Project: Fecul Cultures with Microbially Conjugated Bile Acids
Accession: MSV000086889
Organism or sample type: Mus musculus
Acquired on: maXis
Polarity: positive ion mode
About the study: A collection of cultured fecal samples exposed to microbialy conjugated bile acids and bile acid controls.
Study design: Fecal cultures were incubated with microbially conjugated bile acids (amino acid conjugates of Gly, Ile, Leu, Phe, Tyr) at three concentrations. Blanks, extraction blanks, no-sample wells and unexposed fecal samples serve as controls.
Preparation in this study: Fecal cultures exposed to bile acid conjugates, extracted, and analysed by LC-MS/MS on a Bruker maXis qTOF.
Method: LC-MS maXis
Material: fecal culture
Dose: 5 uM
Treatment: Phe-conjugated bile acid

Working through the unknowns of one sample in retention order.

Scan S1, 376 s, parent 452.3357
strong (>30%): 357.2773 [C24H37O2+ (loss of C2H9NO3)]
medium (5-30%): 95.0853 [C7H11+] 107.0843 [C8H11+] 119.0866 133.0991 [C10H13+] 135.1154 [C10H15+] 145.1027 147.1164 [C11H15+] 149.1327 153.0893 [C9H13O2+] 161.1294 163.1104 [C11H15O+] 163.1468 [C12H19+] 167.1065 [C10H15O2+] 173.1335 175.1478 [C13H19+] 181.1194 [C11H17O2+] 193.1177 195.1362 [C12H19O2+] 201.1619 [C15H21+] 207.1368 [C13H19O2+] 211.1477 [C16H19+] 215.1783 [C16H23+] 216.1862 221.1526 [C14H21O2+] 222.1541 225.1623 [C17H21+] 229.1945 [C17H25+] 243.2096 [C18H27+] 247.1633 257.2222 261.1811 [C17H25O2+] 275.1984 [C18H27O2+] 321.2548 [C24H33+] 339.2642 [C24H35O+] 358.2802
[M+NH4]+ of C26H42O5; a weak lead is CC(=O)OC1CCC2(C)C(CCC3C2CC(O)C2(C)C(C(C)CCC(=O)O)CCC32)C1 or something close to it. Likely class: Steroids and steroid derivatives. Estimated probability 0.52.
Chance of each structure for C26H42O5 [M+NH4]+: CC(=O)OC1CCC2(C)C(CCC3C2CC(O)C2(C)C(C(C)CCC(=O)O)CCC32)C1: 30%; CC(=O)OC1CC2C(CCC3CC(O)CCC32C)C2CCC(C(C)CCC(=O)O)C12C: 13%; CC(=O)OC1CCC2(C)C(C1)CC(O)C1C2CCC2(C)C(C(C)CCC(=O)O)CCC12: 10%; CC(=O)OC1CC2CC(O)CCC2(C)C2CCC3(C)C(C(C)CCC(=O)O)CCC3C12: 5%; CC(=O)OC1CCC2(C)C3CCC4(C)C(C(C)CCC(=O)O)CCC4C3CCC2(O)C1: 5%; other: 37%

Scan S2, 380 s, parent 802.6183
strong (>30%): 413.2665 [C26H37O4+]
medium (5-30%): 355.2676 357.2788 358.2852 373.2744 [C27H35N+•] 374.2787 408.3129 409.3179 411.1659 414.2670 415.2802 [C26H39O4+] 433.2909 [C26H41O5+]
weak (<5%): 193.0788 195.0922 201.1491 207.1383 211.0917 215.1415 267.1175 297.2682 339.2771 349.0936 349.1663 369.1868 375.2910 409.2272 410.3126 410.3466 411.2558 413.1729 414.1826 415.1939 473.1985 603.6634 607.4407 607.9022
Best ion formula, uncertain: C48H84NO8+. Another ion of the same compound would help confirm this. Estimated probability 0.76.

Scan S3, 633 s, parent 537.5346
strong (>30%): 282.2761 [C18H36NO+]
medium (5-30%): 137.0593 [C8H9O2+] 179.0682 179.1026 191.0636 193.0839 223.0907 235.0883 277.1098 279.1192 279.1547 281.2952 283.2814 284.2837 299.3018 [C18H39N2O+] 325.1314
weak (<5%): 121.0568 123.0386 124.0468 174.8850 180.0731 180.0984 181.0831 183.0627 189.0885 192.0758 209.0838 209.1077 225.1074 249.1802 293.1188 297.1213 307.1441 321.1675 343.1800 463.1971
Best ion formula, uncertain: C34H69N2O2+. Estimated probability 0.56.
Chance of each structure for C34H68N2O2 [M+H]+: N-[2-(hexadecanoylamino)ethyl]hexadecanamide, CCCCCCCCCCCCCCCC(=O)NCCNC(=O)CCCCCCCCCCCCCCC: 37%; other: 63%

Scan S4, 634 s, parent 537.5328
strong (>30%): 282.2770 [C18H36NO+]
medium (5-30%): 123.0410 181.0805 249.1097 281.2901 283.2788 299.3037 [C18H39N2O+]
weak (<5%): 91.0564 104.0662 137.0574 177.0897 179.0637 179.1035 180.0388 193.0886 195.0962 197.0772 211.1488 221.1132 237.1062 254.2469 255.1181 265.2682 269.1365 277.2581 292.1165 295.1433 305.1345 309.1613 311.2960 313.1993 335.1843 336.8007 337.1498 339.1454 365.2331
Best ion formula, uncertain: C34H69N2O2+. Likely class: Fatty Acyls. Estimated probability 0.69.
Chance of each structure for C34H68N2O2 [M+H]+: N-[2-(hexadecanoylamino)ethyl]hexadecanamide, CCCCCCCCCCCCCCCC(=O)NCCNC(=O)CCCCCCCCCCCCCCC: 40%; 2-hexyl-N-[2-(2-hexyldecanoylamino)ethyl]decanamide, CCCCCCCCC(CCCCCC)C(=O)NCCNC(=O)C(CCCCCC)CCCCCCCC: 3%; other: 57%

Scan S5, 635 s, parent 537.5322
strong (>30%): 282.2791 [C18H36NO+]
medium (5-30%): 137.0547 193.0783 195.0975 235.1236 237.1139 281.2946 [C18H37N2+] 283.2829 299.3017 [C18H39N2O+]
weak (<5%): 109.0578 113.0554 121.0580 123.0774 137.0969 161.1351 163.0687 181.0860 192.0711 197.0765 209.0748 224.0618 251.1265 265.0971 267.1181 277.1085 279.1186 279.1618 284.2943 295.1534 309.1253 309.1584 309.1768 347.1859 353.1640 353.2474 453.7948
Ion C34H69N2O2+, likely [M+H]+ of C34H68N2O2; structure open. This scan alone may not settle the call. Estimated probability 0.71.
Chance of each structure for C34H68N2O2 [M+H]+: N-[2-(hexadecanoylamino)ethyl]hexadecanamide, CCCCCCCCCCCCCCCC(=O)NCCNC(=O)CCCCCCCCCCCCCCC: 25%; other: 75%
